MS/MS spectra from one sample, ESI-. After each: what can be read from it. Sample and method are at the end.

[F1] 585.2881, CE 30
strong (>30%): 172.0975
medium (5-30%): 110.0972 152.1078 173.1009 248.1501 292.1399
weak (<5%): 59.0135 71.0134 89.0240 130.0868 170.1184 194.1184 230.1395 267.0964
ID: Tentative formulas, best first: C24H45N2O14- (94% of fragment height). Assuming C24H45N2O14-: peaks explained: 292.1399 C12H22NO7-, 248.1501 C11H22NO5-, 194.1184 C11H16NO2-, 172.0975 C8H14NO3-, 170.1184 C9H16NO2-, 152.1078 C9H14NO-, 110.0972 C7H12N-. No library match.

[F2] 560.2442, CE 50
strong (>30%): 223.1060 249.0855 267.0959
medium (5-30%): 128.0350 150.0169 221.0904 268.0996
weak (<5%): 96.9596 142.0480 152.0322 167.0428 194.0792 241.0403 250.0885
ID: Low-mass fragments fit 128.0350 C5H6NO3-. Tentative formulas, best first: C28H38N3O7S- (96% of fragment height). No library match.

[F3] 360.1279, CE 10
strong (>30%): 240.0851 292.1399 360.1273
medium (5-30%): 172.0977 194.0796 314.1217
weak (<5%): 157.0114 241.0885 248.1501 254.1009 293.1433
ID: Mass differences fit CH2O2 to 314.1217. Low-mass fragments fit 172.0977 C8H14NO3-. No confident formula. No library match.

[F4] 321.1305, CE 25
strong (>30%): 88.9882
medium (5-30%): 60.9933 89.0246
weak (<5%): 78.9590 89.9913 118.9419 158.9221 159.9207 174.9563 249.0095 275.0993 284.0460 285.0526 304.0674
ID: Low-mass fragments fit 89.0246 C3H5O3-. Tentative formulas, best first: C12H21N2O8- (46% of fragment height). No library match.

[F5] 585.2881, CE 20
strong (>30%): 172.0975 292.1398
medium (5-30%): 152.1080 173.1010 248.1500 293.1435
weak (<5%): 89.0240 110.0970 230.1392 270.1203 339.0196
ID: Possibly a dimer of the ion at 292.1398. Low-mass fragments fit 172.0975 C8H14NO3-, 152.1080 C9H14NO-. No confident formula. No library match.

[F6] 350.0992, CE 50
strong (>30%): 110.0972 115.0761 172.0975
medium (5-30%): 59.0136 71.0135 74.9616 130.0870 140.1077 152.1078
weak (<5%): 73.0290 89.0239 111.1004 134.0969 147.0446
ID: Tentative formulas, best first: C15H16N3O7- (90% of fragment height). If right, neutral C15H17N3O7, [M-H]-. Assuming C15H16N3O7-: fragment formulas: 134.0969 C9H12N-, 115.0761 C6H11O2-, 110.0972 C7H12N-, 89.0239 C3H5O3-, 71.0135 C3H3O2-, 59.0136 C2H3O2-. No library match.

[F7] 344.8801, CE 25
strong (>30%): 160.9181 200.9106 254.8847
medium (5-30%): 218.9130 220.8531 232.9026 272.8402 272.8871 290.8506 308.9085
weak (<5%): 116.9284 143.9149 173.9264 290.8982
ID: Likely inorganic or metal-containing ion.

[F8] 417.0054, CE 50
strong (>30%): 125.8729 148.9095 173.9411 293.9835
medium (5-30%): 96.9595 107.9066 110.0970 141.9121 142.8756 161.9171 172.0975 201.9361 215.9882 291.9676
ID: Likely inorganic or metal-containing ion.

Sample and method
Study organism: Homo sapiens
Dataset: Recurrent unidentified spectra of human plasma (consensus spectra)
